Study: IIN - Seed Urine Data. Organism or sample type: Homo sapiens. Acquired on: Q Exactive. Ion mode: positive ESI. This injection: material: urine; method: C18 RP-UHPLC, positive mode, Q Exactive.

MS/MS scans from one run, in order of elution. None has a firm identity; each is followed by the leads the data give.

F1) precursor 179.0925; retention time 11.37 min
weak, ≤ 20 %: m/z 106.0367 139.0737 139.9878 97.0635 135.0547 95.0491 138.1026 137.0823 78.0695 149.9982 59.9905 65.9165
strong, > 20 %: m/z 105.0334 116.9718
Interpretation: Tentative composition C8H11N4O+. A better scan would help confirm this.
Assigned peaks: m/z 135.0547 C7H7N2O+ (CH4N2 lost) | m/z 139.0737 C6H9N3O+•

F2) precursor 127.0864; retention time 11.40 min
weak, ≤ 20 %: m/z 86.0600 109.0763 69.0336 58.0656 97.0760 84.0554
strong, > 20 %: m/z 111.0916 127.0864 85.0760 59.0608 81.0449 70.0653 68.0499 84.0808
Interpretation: Composition C6H11N2O+; not identified further.
Assigned peaks: m/z 58.0656 C3H8N+ (C3H3NO lost) | m/z 59.0608 C2H7N2+ (C4H4O lost) | m/z 68.0499 C4H6N+ (C2H5NO lost) | m/z 69.0336 C4H5O+ (C2H6N2 lost) | m/z 70.0653 C4H8N+ (C2H3NO lost) | m/z 81.0449 C4H5N2+ (C2H6O lost) | m/z 84.0808 C5H10N+ (HNCO lost) | m/z 85.0760 C4H9N2+ (C2H2O lost) | m/z 86.0600 C4H8NO+ (C2H3N lost) | m/z 97.0760 C5H9N2+ (CH2O lost) | m/z 109.0763 C6H9N2+ (H2O lost) | m/z 127.0864 C6H11N2O+ precursor

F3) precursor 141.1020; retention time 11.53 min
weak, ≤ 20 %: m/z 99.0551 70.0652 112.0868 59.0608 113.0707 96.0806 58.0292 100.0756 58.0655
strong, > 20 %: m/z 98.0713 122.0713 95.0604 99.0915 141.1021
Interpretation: Tentative composition C7H13N2O+.
